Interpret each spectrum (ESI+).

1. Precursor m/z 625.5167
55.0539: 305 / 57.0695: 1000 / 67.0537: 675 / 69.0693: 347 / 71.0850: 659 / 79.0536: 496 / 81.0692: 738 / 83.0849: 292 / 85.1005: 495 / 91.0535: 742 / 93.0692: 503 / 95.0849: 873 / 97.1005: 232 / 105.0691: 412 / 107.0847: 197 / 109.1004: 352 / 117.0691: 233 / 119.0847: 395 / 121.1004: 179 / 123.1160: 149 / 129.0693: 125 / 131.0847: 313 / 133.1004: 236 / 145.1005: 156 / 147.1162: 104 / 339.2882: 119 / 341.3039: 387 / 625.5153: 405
C41H69O4+; most likely C41H70O5 as [M+H-H2O]+. No structure assigned. Eluted at 868 s.
Annotated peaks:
- 55.0539 C4H7+
- 57.0695 C4H9+
- 67.0537 C5H7+
- 69.0693 C5H9+
- 71.0850 C5H11+
- 79.0536 C6H7+
- 81.0692 C6H9+
- 83.0849 C6H11+
- 85.1005 C6H13+
- 91.0535 C7H7+
- 93.0692 C7H9+
- 95.0849 C7H11+
- 97.1005 C7H13+
- 105.0691 C8H9+
- 107.0847 C8H11+
- 109.1004 C8H13+
- 117.0691 C9H9+
- 119.0847 C9H11+
- 121.1004 C9H13+
- 123.1160 C9H15+
- 129.0693 C10H9+
- 131.0847 C10H11+
- 133.1004 C10H13+
- 145.1005 C11H13+
- 147.1162 C11H15+
- 625.5153 precursor

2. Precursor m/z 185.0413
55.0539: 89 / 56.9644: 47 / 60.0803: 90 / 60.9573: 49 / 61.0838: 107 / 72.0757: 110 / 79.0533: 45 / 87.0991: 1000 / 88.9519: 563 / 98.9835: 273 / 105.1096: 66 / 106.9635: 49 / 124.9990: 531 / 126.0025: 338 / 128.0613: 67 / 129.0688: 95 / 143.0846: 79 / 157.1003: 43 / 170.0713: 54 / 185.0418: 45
By mass alone: 55.0539 C4H7+. No confident formula. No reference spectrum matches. Eluted at 866 s.

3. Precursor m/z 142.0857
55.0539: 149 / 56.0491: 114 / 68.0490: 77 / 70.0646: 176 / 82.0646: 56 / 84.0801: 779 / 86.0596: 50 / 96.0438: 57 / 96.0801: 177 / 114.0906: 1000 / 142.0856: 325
C7H12NO2+; most likely C7H11NO2 as [M+H]+. No structure assigned. Eluted at 862 s.
Chance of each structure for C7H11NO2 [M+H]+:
- 3,5,6,7,8,8a-hexahydro-[1,3]oxazolo[3,4-a]pyridin-1-one, O=C1OCN2CCCCC12: 19%
- 4-prop-2-enylmorpholin-3-one, C=CCN1CCOCC1=O: 12%
- 6,7,8,8a-tetrahydro-1H-pyrrolo[2,1-c][1,4]oxazin-4-one, O=C1COCC2CCCN12: 9%
- not listed: 60%
Annotated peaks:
- 55.0539 C4H7+
- 56.0491 C3H6N+
- 68.0490 C4H6N+
- 70.0646 C4H8N+
- 82.0646 C5H8N+
- 84.0801 C5H10N+
- 86.0596 C4H8NO+
- 96.0438 C5H6NO+
- 96.0801 C6H10N+
- 114.0906 C6H12NO+
- 142.0856 precursor

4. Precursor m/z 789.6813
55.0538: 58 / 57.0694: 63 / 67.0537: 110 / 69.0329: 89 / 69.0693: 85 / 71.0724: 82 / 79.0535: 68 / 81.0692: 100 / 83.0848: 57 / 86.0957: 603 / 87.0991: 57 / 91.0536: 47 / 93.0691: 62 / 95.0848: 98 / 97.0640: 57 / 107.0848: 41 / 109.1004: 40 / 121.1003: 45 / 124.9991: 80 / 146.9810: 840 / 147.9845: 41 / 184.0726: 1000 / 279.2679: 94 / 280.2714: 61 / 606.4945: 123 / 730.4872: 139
A weak lead: SM 40:0;O2, C45H93N2O6P, [M+H]+. Eluted at 868 s.
Annotated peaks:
- 55.0538 C4H7+
- 57.0694 C4H9+
- 67.0537 C5H7+
- 69.0329 C4H5O+
- 69.0693 C5H9+
- 79.0535 C6H7+
- 81.0692 C6H9+
- 83.0848 C6H11+
- 86.0957 C5H12N+
- 91.0536 C7H7+
- 93.0691 C7H9+
- 95.0848 C7H11+
- 97.0640 C6H9O+
- 107.0848 C8H11+
- 109.1004 C8H13+
- 121.1003 C9H13+
- 124.9991 C2H6O4P+
- 184.0726 C5H15NO4P+

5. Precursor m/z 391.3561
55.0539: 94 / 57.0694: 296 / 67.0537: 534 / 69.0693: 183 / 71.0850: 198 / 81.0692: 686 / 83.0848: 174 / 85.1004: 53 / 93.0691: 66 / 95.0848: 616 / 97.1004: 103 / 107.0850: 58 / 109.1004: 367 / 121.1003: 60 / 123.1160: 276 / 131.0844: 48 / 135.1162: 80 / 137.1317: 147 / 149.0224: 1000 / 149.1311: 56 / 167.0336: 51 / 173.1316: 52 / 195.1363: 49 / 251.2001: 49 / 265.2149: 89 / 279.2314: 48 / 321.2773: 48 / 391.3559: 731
Composition C26H47O2+; not identified further. Eluted at 864 s.
Annotated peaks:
- 55.0539 C4H7+
- 57.0694 C4H9+
- 67.0537 C5H7+
- 69.0693 C5H9+
- 71.0850 C5H11+
- 81.0692 C6H9+
- 83.0848 C6H11+
- 85.1004 C6H13+
- 93.0691 C7H9+
- 95.0848 C7H11+
- 97.1004 C7H13+
- 107.0850 C8H11+
- 109.1004 C8H13+
- 121.1003 C9H13+
- 123.1160 C9H15+
- 131.0844 C10H11+
- 135.1162 C10H15+
- 137.1317 C10H17+
- 149.1311 C11H17+
- 173.1316 C13H17+
- 195.1363 C12H19O2+
- 265.2149 C17H29O2+
- 321.2773 C21H37O2+
- 391.3559 precursor

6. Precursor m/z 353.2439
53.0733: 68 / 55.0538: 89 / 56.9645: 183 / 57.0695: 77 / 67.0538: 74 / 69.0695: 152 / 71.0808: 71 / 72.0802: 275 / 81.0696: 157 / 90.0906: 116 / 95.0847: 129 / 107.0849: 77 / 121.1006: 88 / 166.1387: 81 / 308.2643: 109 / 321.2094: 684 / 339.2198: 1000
Composition C22H34NaO2+; not identified further. Another ion of the same compound would help confirm this. Much of the strong signal is not assigned to this ion. Eluted at 868 s.

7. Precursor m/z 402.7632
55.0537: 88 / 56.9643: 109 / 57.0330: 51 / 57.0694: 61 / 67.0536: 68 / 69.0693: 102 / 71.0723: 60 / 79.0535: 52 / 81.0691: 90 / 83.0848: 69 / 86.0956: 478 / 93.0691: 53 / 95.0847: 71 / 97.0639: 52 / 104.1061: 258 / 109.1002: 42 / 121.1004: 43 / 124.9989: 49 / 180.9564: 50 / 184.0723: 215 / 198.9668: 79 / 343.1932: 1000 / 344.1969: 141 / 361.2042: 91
By mass alone: 104.1061 C5H14NO+, 97.0639 C6H9O+, 95.0847 C7H11+, 93.0691 C7H9+, 86.0956 C5H12N+, 83.0848 C6H11+, 81.0691 C6H9+, 79.0535 C6H7+, 69.0693 C5H9+, 67.0536 C5H7+, 57.0694 C4H9+, 57.0330 C3H5O+, 55.0537 C4H7+. No confident formula. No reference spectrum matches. Eluted at 863 s.

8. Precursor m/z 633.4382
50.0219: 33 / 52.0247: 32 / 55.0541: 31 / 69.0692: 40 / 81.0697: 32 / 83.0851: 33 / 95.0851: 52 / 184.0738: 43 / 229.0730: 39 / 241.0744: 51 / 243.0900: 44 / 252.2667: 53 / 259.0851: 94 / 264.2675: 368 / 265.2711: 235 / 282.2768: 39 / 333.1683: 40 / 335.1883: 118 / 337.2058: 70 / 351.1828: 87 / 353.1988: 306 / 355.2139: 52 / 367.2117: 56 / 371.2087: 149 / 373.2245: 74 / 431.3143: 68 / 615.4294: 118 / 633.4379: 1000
By mass alone: 95.0851 C7H11+, 83.0851 C6H11+, 81.0697 C6H9+, 69.0692 C5H9+, 55.0541 C4H7+. No confident formula. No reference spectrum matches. Eluted at 864 s.

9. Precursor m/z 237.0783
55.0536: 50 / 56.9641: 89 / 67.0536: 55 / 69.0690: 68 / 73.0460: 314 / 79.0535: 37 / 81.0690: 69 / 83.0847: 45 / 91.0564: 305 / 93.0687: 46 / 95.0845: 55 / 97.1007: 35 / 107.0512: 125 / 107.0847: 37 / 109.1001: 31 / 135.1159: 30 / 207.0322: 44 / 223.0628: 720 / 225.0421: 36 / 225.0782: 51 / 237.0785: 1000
Reads as siloxane background ion. Eluted at 868 s.

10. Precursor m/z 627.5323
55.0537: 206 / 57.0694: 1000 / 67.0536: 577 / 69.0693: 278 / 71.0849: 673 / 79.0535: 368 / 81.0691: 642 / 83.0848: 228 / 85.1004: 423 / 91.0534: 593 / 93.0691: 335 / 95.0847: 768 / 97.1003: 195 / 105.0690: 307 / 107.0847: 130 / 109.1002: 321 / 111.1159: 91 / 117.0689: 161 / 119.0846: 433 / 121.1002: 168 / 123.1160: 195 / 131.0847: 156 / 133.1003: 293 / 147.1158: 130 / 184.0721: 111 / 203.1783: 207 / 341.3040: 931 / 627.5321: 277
Tentative composition C41H71O4+. Eluted at 867 s.
Annotated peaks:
- 55.0537 C4H7+
- 57.0694 C4H9+
- 67.0536 C5H7+
- 69.0693 C5H9+
- 71.0849 C5H11+
- 79.0535 C6H7+
- 81.0691 C6H9+
- 83.0848 C6H11+
- 85.1004 C6H13+
- 91.0534 C7H7+
- 93.0691 C7H9+
- 95.0847 C7H11+
- 97.1003 C7H13+
- 105.0690 C8H9+
- 107.0847 C8H11+
- 109.1002 C8H13+
- 111.1159 C8H15+
- 117.0689 C9H9+
- 119.0846 C9H11+
- 121.1002 C9H13+
- 123.1160 C9H15+
- 131.0847 C10H11+
- 133.1003 C10H13+
- 147.1158 C11H15+
- 184.0721 C9H12O4+•
- 203.1783 C15H23+
- 627.5321 precursor

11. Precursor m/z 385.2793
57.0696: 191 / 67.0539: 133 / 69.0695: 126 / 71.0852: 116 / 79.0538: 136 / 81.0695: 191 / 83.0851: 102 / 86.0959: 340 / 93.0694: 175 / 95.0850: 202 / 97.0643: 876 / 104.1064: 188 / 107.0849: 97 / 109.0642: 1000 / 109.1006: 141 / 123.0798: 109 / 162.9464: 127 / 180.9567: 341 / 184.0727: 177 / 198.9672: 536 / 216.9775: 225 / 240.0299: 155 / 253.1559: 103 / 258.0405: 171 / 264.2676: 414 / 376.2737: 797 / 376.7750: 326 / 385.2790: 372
By mass alone: 123.0798 C8H11O+, 109.1006 C8H13+, 109.0642 C7H9O+, 107.0849 C8H11+, 104.1064 C5H14NO+, 97.0643 C6H9O+, 95.0850 C7H11+, 93.0694 C7H9+, 86.0959 C5H12N+, 83.0851 C6H11+, 81.0695 C6H9+, 79.0538 C6H7+, 71.0852 C5H11+, 69.0695 C5H9+, 67.0539 C5H7+, 57.0696 C4H9+. No confident formula. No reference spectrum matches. Eluted at 863 s.

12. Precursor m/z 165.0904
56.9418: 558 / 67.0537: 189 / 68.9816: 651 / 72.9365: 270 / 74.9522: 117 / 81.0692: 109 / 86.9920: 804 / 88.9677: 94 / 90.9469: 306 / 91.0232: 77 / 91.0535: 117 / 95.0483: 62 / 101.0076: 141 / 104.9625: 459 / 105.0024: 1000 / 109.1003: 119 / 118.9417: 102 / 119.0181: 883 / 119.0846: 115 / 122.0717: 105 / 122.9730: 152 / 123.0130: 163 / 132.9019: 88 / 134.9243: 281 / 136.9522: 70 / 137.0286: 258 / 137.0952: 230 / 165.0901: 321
Tentative composition C10H13O2+. A better scan would help confirm this. Much of the strong signal is not assigned to this ion. Eluted at 863 s.

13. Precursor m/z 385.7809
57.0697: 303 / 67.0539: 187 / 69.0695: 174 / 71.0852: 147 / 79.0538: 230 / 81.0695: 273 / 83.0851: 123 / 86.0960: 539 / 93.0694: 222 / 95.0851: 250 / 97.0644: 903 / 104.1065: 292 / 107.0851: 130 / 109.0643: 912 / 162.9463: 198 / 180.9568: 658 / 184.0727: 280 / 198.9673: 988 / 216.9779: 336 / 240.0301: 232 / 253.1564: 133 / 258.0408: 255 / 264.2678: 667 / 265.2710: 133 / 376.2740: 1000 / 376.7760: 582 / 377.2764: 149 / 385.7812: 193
By mass alone: 109.0643 C7H9O+, 107.0851 C8H11+, 104.1065 C5H14NO+, 97.0644 C6H9O+, 95.0851 C7H11+, 93.0694 C7H9+, 86.0960 C5H12N+, 83.0851 C6H11+, 81.0695 C6H9+, 79.0538 C6H7+, 71.0852 C5H11+, 69.0695 C5H9+, 67.0539 C5H7+, 57.0697 C4H9+. No confident formula. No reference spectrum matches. Eluted at 864 s.

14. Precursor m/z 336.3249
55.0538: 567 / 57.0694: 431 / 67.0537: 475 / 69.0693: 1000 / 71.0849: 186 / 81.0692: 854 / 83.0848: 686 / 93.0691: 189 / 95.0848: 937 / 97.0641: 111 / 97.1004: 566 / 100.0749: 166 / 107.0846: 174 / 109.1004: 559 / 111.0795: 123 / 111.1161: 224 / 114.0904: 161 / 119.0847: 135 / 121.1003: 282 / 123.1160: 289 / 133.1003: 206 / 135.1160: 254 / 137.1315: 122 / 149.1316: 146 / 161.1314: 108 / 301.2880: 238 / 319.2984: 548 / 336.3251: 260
A weak lead: FA 22:2 amide, C22H41NO, [M+H]+. Eluted at 867 s.
Annotated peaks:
- 55.0538 C4H7+
- 57.0694 C4H9+
- 67.0537 C5H7+
- 69.0693 C5H9+
- 71.0849 C5H11+
- 81.0692 C6H9+
- 83.0848 C6H11+
- 93.0691 C7H9+
- 95.0848 C7H11+
- 97.0641 C6H9O+
- 97.1004 C7H13+
- 100.0749 C5H10NO+
- 107.0846 C8H11+
- 109.1004 C8H13+
- 111.0795 C7H11O+
- 111.1161 C8H15+
- 114.0904 C6H12NO+
- 119.0847 C9H11+
- 121.1003 C9H13+
- 123.1160 C9H15+
- 133.1003 C10H13+
- 135.1160 C10H15+
- 137.1315 C10H17+
- 149.1316 C11H17+
- 161.1314 C12H17+
- 336.3251 precursor

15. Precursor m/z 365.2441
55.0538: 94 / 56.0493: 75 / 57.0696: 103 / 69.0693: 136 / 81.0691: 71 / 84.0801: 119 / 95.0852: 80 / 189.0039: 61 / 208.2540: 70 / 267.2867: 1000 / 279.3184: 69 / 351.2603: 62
By mass alone: 95.0852 C7H11+, 84.0801 C5H10N+, 81.0691 C6H9+, 69.0693 C5H9+, 57.0696 C4H9+, 56.0493 C3H6N+, 55.0538 C4H7+. No confident formula. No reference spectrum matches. Eluted at 869 s.

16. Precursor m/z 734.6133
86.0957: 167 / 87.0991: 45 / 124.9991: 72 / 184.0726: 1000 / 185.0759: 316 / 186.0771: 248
By mass alone: 86.0957 C5H12N+. Ranked ion formulas (unconfirmed): C40H85N3O6P+ 0.08. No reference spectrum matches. Eluted at 864 s.

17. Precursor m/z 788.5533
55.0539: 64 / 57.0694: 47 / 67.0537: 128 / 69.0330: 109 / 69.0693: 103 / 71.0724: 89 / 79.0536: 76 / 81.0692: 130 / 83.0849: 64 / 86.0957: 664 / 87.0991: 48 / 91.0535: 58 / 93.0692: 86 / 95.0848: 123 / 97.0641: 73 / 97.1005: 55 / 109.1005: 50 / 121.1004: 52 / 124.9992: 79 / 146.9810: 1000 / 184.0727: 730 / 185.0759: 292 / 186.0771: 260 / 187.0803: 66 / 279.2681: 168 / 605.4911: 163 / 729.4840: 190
C44H80NNaO7P+; most likely C44H80NO7P as [M+Na]+. No structure assigned. Likely class: Glycerophospholipids. Eluted at 863 s.
Annotated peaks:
- 55.0539 C4H7+
- 57.0694 C4H9+
- 67.0537 C5H7+
- 69.0330 C4H5O+
- 69.0693 C5H9+
- 79.0536 C6H7+
- 81.0692 C6H9+
- 83.0849 C6H11+
- 86.0957 C5H12N+
- 91.0535 C7H7+
- 93.0692 C7H9+
- 95.0848 C7H11+
- 97.0641 C6H9O+
- 97.1005 C7H13+
- 109.1005 C8H13+
- 121.1004 C9H13+
- 146.9810 C2H5NaO4P+

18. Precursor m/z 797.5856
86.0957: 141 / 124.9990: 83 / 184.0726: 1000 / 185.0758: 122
Tentative composition C45H83NO8P+. Eluted at 868 s.

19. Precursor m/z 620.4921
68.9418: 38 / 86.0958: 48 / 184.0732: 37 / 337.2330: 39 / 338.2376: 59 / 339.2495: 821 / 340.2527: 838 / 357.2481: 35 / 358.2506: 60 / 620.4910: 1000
Tentative composition C36H68NaO6+. The selected precursor is its M+1 isotope peak. Eluted at 869 s.

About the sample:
Organism: Homo sapiens
Acquired on: Orbitrap Fusion Lumos
Method: C18 HSS T3, positive mode
Material: plasma (NIST SRM 1950)
Extract: cold ethanol protein precipitation
Project: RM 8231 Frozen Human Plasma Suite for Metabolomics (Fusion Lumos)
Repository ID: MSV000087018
